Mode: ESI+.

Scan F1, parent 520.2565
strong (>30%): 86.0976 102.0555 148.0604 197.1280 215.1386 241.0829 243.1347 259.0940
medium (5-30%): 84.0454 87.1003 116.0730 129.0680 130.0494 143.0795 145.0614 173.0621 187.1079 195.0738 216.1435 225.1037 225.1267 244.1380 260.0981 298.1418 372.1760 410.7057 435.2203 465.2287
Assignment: Low-mass fragments fit 130.0494 C5H8NO3+, 102.0555 C4H8NO2+. Formula: undetermined. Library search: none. It comes off at 107 s.

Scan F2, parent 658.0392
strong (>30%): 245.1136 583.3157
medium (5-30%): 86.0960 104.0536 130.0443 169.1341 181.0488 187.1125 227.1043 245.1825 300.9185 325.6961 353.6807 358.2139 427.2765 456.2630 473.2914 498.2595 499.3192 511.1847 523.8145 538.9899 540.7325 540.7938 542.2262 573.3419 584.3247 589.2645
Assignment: Low-mass fragments fit 169.1341 C9H17N2O+, 86.0960 C5H12N+. Often a marker: 86.0960 (leucine or isoleucine immonium); isomers are possible. Formula: undetermined. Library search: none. It comes off at 209 s.

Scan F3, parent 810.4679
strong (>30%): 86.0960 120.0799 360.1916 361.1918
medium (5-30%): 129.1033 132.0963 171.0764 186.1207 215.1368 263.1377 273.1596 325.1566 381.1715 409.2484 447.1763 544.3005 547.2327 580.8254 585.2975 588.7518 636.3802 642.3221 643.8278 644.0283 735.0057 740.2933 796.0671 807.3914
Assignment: Low-mass fragments fit 171.0764 C7H11N2O3+, 120.0799 C8H10N+, 86.0960 C5H12N+. Often a marker: 120.0799 (phenylalanine immonium), 86.0960 (leucine or isoleucine immonium); isomers are possible. Formula: undetermined. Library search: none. It comes off at 199 s.

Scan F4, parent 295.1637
strong (>30%): 86.0972 [C5H12N+] 120.0809 [C8H10N+]
medium (5-30%): 79.0574 84.0451 [C4H6NO+] 84.0814 [C5H10N+] 84.9644 86.9925 100.0209 100.0533 107.0512 110.0704 115.0900 118.0631 129.0715 136.0792 147.1138 [C6H15N2O2+] 173.0416 174.0892 182.0812 [C9H12NO3+] 183.0618 197.1000 210.1147 [C14H14N2+•] 221.0585 225.0997 [C11H15NO4+•] 230.1337 239.1587 253.1629 265.1187 [C13H17N2O4+]
Assignment: Tentatively H-Leu-Tyr-OH, CC(C)CC(N)C(=O)NC(Cc1ccc(O)cc1)C(=O)O or a related isomer (C15H22N2O4, [M+H]+). This scan alone may not settle the call. It comes off at 133 s.
Candidates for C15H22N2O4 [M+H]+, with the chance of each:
H-Leu-Tyr-OH, CC(C)CC(N)C(=O)NC(Cc1ccc(O)cc1)C(=O)O (0.16)
Ile-Tyr, CCC(C)C(N)C(=O)NC(Cc1ccc(O)cc1)C(=O)O (0.05)
other (0.79)

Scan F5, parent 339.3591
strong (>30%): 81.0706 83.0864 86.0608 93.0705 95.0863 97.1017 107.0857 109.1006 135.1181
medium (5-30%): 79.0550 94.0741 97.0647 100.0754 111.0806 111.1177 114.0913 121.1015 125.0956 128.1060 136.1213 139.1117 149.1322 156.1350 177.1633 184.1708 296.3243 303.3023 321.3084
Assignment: Low-mass fragments fit 121.1015 C9H13+, 111.1177 C8H15+, 111.0806 C7H11O+, 109.1006 C8H13+, 107.0857 C8H11+, 97.1017 C7H13+, 95.0863 C7H11+, 93.0705 C7H9+, 86.0608 C4H8NO+, 83.0864 C6H11+, 81.0706 C6H9+, 79.0550 C6H7+. Formula: undetermined. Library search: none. It comes off at 379 s.

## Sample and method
Instrument: maXis
Sample: medium: reinforced clostridial medium with bile salts; time: 72 h anaerobic incubation; run type: medium control; strain: Propionibacterium acnes HL050PA3; extract: methanol; method: polar C18 reverse phase, positive ESI, maXis Q-ToF
Study: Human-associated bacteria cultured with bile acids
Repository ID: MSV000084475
